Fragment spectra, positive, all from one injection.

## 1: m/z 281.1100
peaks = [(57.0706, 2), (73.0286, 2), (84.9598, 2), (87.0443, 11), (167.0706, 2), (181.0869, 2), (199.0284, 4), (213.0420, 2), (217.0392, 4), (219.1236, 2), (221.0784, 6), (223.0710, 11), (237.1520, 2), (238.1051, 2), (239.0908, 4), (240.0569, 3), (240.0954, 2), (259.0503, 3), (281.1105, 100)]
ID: Neutral losses: HNCO to 238.1051. Small ions: 87.0443 C4H7O2+, 73.0286 C3H5O2+, 57.0706 C4H9+. Elutes at 44 s.

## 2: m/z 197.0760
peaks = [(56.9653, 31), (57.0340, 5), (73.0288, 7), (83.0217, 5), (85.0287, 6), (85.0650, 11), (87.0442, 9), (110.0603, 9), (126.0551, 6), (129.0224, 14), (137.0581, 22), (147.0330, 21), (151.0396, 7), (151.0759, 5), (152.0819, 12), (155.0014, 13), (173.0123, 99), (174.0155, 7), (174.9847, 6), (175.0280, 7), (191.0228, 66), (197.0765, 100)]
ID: Small ions: 57.0340 C3H5O+. Elutes at 29 s.

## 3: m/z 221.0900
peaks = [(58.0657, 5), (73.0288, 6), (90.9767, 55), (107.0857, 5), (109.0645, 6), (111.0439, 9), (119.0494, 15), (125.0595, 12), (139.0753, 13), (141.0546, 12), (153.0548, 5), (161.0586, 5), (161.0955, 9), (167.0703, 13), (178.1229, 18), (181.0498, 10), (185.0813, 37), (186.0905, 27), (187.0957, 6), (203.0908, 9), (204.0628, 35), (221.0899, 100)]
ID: Neutral losses: NH3 to 204.0628. Small ions: 73.0288 C3H5O2+, 58.0657 C3H8N+. Elutes at 59 s.

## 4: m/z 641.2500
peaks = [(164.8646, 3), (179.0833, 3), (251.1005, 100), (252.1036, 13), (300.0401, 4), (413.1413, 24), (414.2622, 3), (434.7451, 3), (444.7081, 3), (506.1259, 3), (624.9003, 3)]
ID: Unknown. Elutes at 52 s.

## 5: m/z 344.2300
peaks = [(70.0655, 12), (85.0287, 10, "C4H5O2+"), (87.0442, 9, "C4H7O2+"), (89.0598, 100, "C4H9O2+"), (95.0494, 4, "C6H7O+"), (99.0440, 8, "C5H7O2+"), (105.0336, 48, "C7H5O+"), (106.0369, 8), (107.0492, 70, "C7H7O+"), (109.0648, 4), (112.0870, 9), (123.0439, 21, "C7H7O2+"), (133.0859, 63, "C6H13O3+"), (137.0597, 5, "C8H9O2+"), (145.0494, 5, "C6H9O4+"), (163.0755, 80, "C10H11O2+"), (164.0793, 11), (165.0912, 23, "C10H13O2+"), (177.1123, 14, "C8H17O4+"), (181.0495, 25), (299.1171, 11), (327.2009, 35, "C14H31O8+")]
ID: Tentatively heptaethylene glycol, OCCOCCOCCOCCOCCOCCOCCO (C14H30O8, [M+NH4]+). Elutes at 105 s.
Possible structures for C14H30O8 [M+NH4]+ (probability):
  0.64 heptaethylene glycol, OCCOCCOCCOCCOCCOCCOCCO
  0.36 none of these

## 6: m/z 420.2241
peaks = [(71.0860, 11, "C5H11+"), (85.0285, 8, "C4H5O2+"), (91.0544, 14, "C7H7+"), (97.0285, 14, "C5H5O2+"), (105.0700, 8, "C8H9+"), (115.0392, 8, "C5H7O3+"), (133.0649, 69, "C9H9O+"), (134.0684, 8), (137.0598, 100, "C8H9O2+"), (138.0632, 12), (149.0239, 5, "C8H5O3+"), (151.0386, 9, "C8H7O3+"), (163.0757, 8, "C10H11O2+"), (165.0914, 50, "C10H13O2+"), (167.0706, 13, "C9H11O3+"), (182.0811, 8, "C9H12NO3+"), (183.1021, 21, "C10H15O3+"), (184.1051, 5), (219.0653, 5, "C12H11O4+"), (257.1385, 21, "C13H21O5+"), (303.0873, 12), (330.1083, 12)]
ID: Best ion formula, uncertain: C19H34NO9+. Elutes at 101 s.

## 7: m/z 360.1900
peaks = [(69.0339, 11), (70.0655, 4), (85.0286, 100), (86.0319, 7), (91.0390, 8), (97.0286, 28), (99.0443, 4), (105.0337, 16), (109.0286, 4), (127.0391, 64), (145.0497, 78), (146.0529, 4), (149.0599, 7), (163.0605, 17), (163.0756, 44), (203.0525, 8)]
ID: Small ions: 91.0390 C3H7O3+, 85.0286 C4H5O2+, 69.0339 C4H5O+. Elutes at 25 s.

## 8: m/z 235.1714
peaks = [(57.0704, 15, "C4H9+"), (84.9599, 15), (86.0601, 20), (87.0442, 20, "C4H7O2+"), (89.0597, 8), (95.0494, 18, "C6H7O+"), (99.0443, 26, "C5H7O2+"), (111.0805, 13, "C7H11O+"), (129.0909, 21, "C7H13O2+"), (130.9788, 14), (148.9894, 16), (153.0911, 26, "C9H13O2+"), (155.0700, 13), (155.1067, 60, "C9H15O2+"), (163.0752, 16, "C10H11O2+"), (173.1173, 14), (179.1068, 21, "C11H15O2+"), (181.0857, 33), (183.1014, 14), (199.0964, 36), (207.0329, 26), (235.1696, 100, "precursor")]
ID: C15H23O2+; most likely C15H22O2 as [M+H]+. No structure assigned. Elutes at 40 s.

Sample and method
Species: Homo sapiens
Mass spectrometer: Q Exactive
Study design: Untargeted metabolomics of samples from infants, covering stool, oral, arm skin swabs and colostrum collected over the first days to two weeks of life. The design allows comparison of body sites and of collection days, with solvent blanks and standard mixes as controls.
This injection: time: day 4; method: C18 reverse phase, positive ESI, Q Exactive; material: oral cavity swab; extract: ethanol-water (9:1)
Tags: SEED, untargeted metabolomics, fecal
